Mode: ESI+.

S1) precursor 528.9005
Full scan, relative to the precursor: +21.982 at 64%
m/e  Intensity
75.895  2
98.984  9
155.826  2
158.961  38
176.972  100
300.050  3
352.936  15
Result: Likely inorganic or metal-containing ion. Observed at 1112 s. CE 40.

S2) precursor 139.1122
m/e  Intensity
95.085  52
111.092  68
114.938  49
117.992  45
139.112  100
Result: Likely formula C9H14O ([M+H]+, ion C9H15O+). The spectrum may be mixed. Observed at 1112 s. CE 40.

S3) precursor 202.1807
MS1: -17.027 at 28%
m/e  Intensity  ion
62.060  12  C2H8NO+
84.081  3  C5H10N+
85.065  5  C5H9O+
94.881  3
102.092  57  C5H12NO+
107.086  4  C8H11+
123.117  4  C9H15+
184.097  3
185.951  3
202.181  100  C11H24NO2+ (precursor)
Result: Tentatively 4-Hydroxy-1-(2-hydroxyethyl)-2,2,6,6-tetramethylpiperidine, CC1(C)CC(O)CC(C)(C)N1CCO or a related isomer (C11H23NO2, [M+H]+). Observed at 1112 s. CE 40.
Candidates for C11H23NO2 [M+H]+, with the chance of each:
  0.39 4-Hydroxy-1-(2-hydroxyethyl)-2,2,6,6-tetramethylpiperidine, CC1(C)CC(O)CC(C)(C)N1CCO
  0.04 1-(2-hydroxyethyl)-2,2,5,6-tetramethylpiperidin-4-ol, CC1C(O)CC(C)(C)N(CCO)C1C
  0.04 1-(2-hydroxyethyl)-2,2,5,5-tetramethylpiperidin-4-ol, CC1(C)CN(CCO)C(C)(C)CC1O
  0.53 not listed

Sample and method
Mass spectrometer: Thermo Q Exactive HF-X Orbitrap
Preparation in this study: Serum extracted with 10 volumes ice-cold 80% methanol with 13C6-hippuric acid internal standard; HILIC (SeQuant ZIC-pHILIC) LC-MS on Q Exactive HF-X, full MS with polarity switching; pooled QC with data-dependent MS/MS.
Method: positive ion data-dependent MS/MS
Run type: pooled QC
Sample: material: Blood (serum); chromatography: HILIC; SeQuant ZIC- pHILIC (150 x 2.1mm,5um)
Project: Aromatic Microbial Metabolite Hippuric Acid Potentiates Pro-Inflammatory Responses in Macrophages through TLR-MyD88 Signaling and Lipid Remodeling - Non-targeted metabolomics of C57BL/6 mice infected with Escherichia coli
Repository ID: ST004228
